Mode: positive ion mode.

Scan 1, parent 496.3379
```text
83.0842: 7%
86.0964: 16% [C5H12N+]
87.1024: 9%
107.0830: 7%
123.0393: 7%
125.0412: 7%
151.0004: 7%
155.0087: 13%
155.0836: 9% [C5H16O3P+]
158.9630: 8%
163.0743: 8% [C10H11O2+]
184.0725: 100% [C5H15NO4P+]
186.0804: 7%
210.1693: 7%
211.1554: 9%
233.0763: 9%
239.1224: 8%
249.1831: 7% [C16H25O2+]
269.0066: 8%
269.2126: 16% [C19H27N+•]
307.1754: 8%
311.2534: 7%
322.2811: 9%
327.2003: 10%
355.2076: 7%
357.1491: 11%
366.1389: 8%
393.2430: 9%
434.5017: 7%
437.2253: 8%
452.2992: 12%
473.1230: 9%
493.2795: 8%
494.2958: 9%
494.3192: 15%
494.8309: 8%
```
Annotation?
Ion formula probably C24H51NO7P+. Retention time: 5.7 min.

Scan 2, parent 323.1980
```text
136.9996: 100% [C3H6O4P+]
155.0089: 22%
193.0629: 9% [C7H14O4P+]
211.0727: 16% [C7H16O5P+]
267.1350: 17% [C11H24O5P+]
323.1993: 23% [C15H32O5P+ (precursor)]
```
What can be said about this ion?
[M+H]+ of C15H31O5P, probably butyl 3-dibutoxyphosphorylpropanoate, CCCCOC(=O)CCP(=O)(OCCCC)OCCCC. Likely class: Organic phosphonic acids and derivatives. Retention time: 5.7 min.
Possible structures for C15H31O5P [M+H]+ (probability): butyl 3-dibutoxyphosphorylpropanoate, CCCCOC(=O)CCP(=O)(OCCCC)OCCCC, p=0.73; not listed, p=0.27

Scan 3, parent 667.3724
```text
289.1184: 6%
345.1797: 100% [C15H31NaO5P+]
346.1841: 19%
357.1453: 6%
665.3506: 5%
665.4448: 26%
```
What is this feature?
Tentatively butyl 3-dibutoxyphosphorylpropanoate, CCCCOC(=O)CCP(=O)(OCCCC)OCCCC (C15H31O5P, [2M+Na]+). Likely class: Organic phosphonic acids and derivatives. Another ion of the same compound would help confirm this. Retention time: 5.7 min.

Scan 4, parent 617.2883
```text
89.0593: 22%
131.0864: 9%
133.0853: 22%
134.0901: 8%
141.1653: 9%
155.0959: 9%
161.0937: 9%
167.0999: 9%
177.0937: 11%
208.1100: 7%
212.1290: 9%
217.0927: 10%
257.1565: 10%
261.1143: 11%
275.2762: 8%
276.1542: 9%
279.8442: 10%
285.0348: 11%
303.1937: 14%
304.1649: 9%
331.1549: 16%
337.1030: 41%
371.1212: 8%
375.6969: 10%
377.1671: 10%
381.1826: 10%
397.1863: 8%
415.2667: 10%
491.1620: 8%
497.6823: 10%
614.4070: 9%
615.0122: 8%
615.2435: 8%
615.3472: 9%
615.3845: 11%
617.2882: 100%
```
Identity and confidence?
Ion formula probably C38H42NaO6+. Another ion of the same compound would help confirm this. Retention time: 5.7 min.

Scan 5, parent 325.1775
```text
98.9845: 7% [H4O4P+]
110.9848: 5% [CH4O4P+]
136.9987: 13% [C3H6O4P+]
138.9789: 20% [C2H4O5P+]
155.0156: 7%
156.9888: 100% [C2H6O6P+]
157.9927: 14%
211.0645: 4%
213.0537: 53%
214.0541: 9%
269.1134: 12% [C10H22O6P+]
323.1925: 5%
323.2182: 5%
```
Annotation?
Ion formula probably C14H30O6P+. A better scan would help confirm this. Retention time: 5.7 min.

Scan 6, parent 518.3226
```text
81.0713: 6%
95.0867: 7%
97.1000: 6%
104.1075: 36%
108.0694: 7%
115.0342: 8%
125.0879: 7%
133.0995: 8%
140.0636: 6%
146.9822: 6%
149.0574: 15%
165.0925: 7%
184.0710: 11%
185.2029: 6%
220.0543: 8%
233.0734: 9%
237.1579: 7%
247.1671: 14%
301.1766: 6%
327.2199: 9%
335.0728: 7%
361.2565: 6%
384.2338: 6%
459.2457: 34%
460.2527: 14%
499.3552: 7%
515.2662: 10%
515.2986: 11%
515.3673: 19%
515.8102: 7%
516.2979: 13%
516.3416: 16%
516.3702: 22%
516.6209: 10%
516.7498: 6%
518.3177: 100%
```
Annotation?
A weak lead: LPC 16:0, C24H50NO7P, [M+Na]+. Retention time: 5.8 min.

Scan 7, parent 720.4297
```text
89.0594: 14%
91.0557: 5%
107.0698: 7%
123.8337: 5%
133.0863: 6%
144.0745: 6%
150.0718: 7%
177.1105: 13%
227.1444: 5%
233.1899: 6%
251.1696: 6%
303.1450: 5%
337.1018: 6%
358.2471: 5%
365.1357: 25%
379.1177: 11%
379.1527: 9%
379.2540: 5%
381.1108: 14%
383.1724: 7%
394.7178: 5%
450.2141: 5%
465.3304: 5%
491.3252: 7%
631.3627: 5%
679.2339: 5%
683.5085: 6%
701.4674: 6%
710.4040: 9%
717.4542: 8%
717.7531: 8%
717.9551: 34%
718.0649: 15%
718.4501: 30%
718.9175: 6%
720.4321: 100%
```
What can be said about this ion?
Small ions: 133.0863 C6H13O3+, 107.0698 C4H11O3+, 89.0594 C4H9O2+. Often a marker: 133.0863 (polyethylene glycol unit), 89.0594 (polyethylene glycol unit); isomers are possible. Retention time: 5.8 min.

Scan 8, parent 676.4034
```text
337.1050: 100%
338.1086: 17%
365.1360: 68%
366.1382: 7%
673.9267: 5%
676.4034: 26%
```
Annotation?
Candidate ion formulas, none certain: C37H58NO10+ 0.14. Retention time: 5.8 min.

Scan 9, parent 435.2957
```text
89.0595: 33% [C4H9O2+]
141.0832: 5%
145.1213: 71% [C8H17O2+]
146.1333: 7%
148.1250: 5%
152.1102: 6%
155.0689: 60%
157.0865: 22% [C8H13O3+]
163.0764: 7%
163.1327: 100% [C8H19O3+]
164.1324: 5%
165.1384: 6%
170.0109: 6%
171.0321: 5%
173.0802: 21% [C8H13O4+]
198.0076: 6%
199.0957: 5% [C10H15O4+]
200.1098: 6%
201.1161: 5%
217.1059: 24% [C10H17O5+]
225.1620: 5%
237.1829: 5%
255.1577: 45%
256.1595: 6%
272.8532: 5%
300.1957: 6%
317.1923: 48%
357.8053: 7%
365.1309: 20%
366.1484: 10%
368.2065: 6%
383.0204: 5%
399.2574: 6%
418.1160: 5%
433.2245: 5%
433.2993: 16%
```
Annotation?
Tentatively Bis[2-(2-butoxyethoxy)ethyl] hexandioate, CCCCOCCOCCOC(=O)CCCCC(=O)OCCOCCOCCCC or a related isomer (C22H42O8, [M+H]+). A better scan would help confirm this. Retention time: 5.9 min.
Possible structures for C22H42O8 [M+H]+ (probability): Bis[2-(2-butoxyethoxy)ethyl] hexandioate, CCCCOCCOCCOC(=O)CCCCC(=O)OCCOCCOCCCC, p=0.29; CCCCCCCCCCCC(=O)OCC(O)C1OCC(OCCO)C1OCCO, p=0.10; CCCCOCCOCCOC(=O)CCCC(CCOCCOCCCC)C(=O)O, p=0.05; bis[2-(2-butoxyethoxy)ethyl] 2-methylpentanedioate, CCCCOCCOCCOC(=O)CCC(C)C(=O)OCCOCCOCCCC, p=0.03; bis[2-(2-butoxyethoxy)ethyl] 2,3-dimethylbutanedioate, CCCCOCCOCCOC(=O)C(C)C(C)C(=O)OCCOCCOCCCC, p=0.03; not listed, p=0.50

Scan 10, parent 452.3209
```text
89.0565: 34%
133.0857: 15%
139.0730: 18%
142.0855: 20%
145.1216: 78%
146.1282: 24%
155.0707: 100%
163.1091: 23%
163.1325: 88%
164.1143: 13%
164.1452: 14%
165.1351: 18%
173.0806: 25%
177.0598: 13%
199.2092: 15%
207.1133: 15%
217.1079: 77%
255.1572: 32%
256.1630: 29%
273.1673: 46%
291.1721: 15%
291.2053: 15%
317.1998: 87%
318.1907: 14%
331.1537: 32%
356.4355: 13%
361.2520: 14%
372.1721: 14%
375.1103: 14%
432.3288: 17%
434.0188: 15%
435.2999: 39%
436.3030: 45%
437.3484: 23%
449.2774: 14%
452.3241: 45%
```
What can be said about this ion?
Ion formula probably C22H46NO8+. Retention time: 5.9 min.

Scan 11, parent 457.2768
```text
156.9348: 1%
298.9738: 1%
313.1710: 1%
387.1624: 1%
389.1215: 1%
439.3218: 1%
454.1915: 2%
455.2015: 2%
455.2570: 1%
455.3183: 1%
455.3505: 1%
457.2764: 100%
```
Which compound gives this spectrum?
Ion formula C22H42NaO8+; adduct and structure open. Another ion of the same compound would help confirm this. Retention time: 5.9 min.

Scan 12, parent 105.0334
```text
77.0389: 14% [C6H5+]
95.0490: 14%
105.0336: 100% [C7H5O+ (precursor)]
```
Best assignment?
Likely formula C7H4O ([M+H]+, ion C7H5O+). A better scan would help confirm this. Retention time: 5.9 min.

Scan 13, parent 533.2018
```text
105.0333: 12% [C7H5O+]
163.0751: 20% [C10H11O2+]
197.0115: 6%
215.0230: 5%
301.1069: 5% [C18H13N4O+]
362.1277: 100%
363.1339: 10%
399.1120: 13%
503.1384: 15%
521.1513: 7%
```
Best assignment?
Ion formula probably C26H26FN8O4+. The call may need more than this one scan. Retention time: 6.0 min.
Possible structures for C26H25FN8O4 [M+H]+ (probability): C#CCN(Cc1cc2c(=O)[nH]c(C)nc2cc1C)c1ccc(C(=O)NC(CCc2nn[nH]n2)C(=O)O)c(F)c1, p=0.36; not listed, p=0.64

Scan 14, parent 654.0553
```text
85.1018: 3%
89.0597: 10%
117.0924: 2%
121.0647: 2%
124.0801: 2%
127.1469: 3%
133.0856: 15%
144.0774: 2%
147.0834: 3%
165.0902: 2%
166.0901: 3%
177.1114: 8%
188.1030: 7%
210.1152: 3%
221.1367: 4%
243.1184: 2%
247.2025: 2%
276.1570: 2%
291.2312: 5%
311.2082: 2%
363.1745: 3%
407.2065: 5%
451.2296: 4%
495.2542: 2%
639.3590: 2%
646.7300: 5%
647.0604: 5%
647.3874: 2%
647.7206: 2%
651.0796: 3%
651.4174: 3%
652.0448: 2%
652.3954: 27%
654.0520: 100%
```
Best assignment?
Small ions: 89.0597 C4H9O2+, 85.1018 C6H13+. Often a marker: 89.0597 (polyethylene glycol unit); isomers are possible. Retention time: 6.0 min.

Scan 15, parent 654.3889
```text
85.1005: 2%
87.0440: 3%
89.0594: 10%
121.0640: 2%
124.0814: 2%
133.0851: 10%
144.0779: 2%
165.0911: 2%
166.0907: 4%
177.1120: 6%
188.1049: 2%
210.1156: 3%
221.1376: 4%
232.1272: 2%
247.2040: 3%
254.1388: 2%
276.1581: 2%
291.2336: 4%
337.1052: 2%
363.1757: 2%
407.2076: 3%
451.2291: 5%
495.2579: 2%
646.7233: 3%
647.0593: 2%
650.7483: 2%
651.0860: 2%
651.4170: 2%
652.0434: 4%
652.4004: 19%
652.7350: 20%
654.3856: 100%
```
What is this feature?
Small ions: 89.0594 C4H9O2+, 87.0440 C4H7O2+, 85.1005 C6H13+. Often a marker: 89.0594 (polyethylene glycol unit); isomers are possible. Retention time: 6.1 min.

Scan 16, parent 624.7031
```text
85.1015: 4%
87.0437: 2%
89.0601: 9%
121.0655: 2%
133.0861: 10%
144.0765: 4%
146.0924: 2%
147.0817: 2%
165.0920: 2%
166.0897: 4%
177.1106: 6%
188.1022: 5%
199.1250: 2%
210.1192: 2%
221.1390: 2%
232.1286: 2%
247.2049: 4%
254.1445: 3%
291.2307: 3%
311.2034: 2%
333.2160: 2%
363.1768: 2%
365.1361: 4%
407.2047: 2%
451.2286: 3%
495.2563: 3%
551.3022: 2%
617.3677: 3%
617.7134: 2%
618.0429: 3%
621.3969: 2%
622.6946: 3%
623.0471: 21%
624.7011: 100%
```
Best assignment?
Small ions: 144.0765 C5H10N3O2+, 133.0861 C6H13O3+, 121.0655 C8H9O+, 89.0601 C4H9O2+, 87.0437 C4H7O2+, 85.1015 C6H13+. Often a marker: 133.0861 (polyethylene glycol unit), 89.0601 (polyethylene glycol unit); isomers are possible. Retention time: 6.1 min.

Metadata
Sample origin: Homo sapiens
Mass spectrometer: maXis
Material: feces
Title: Danone fermentation study
Tags: fecal, fermentation, fermented foods
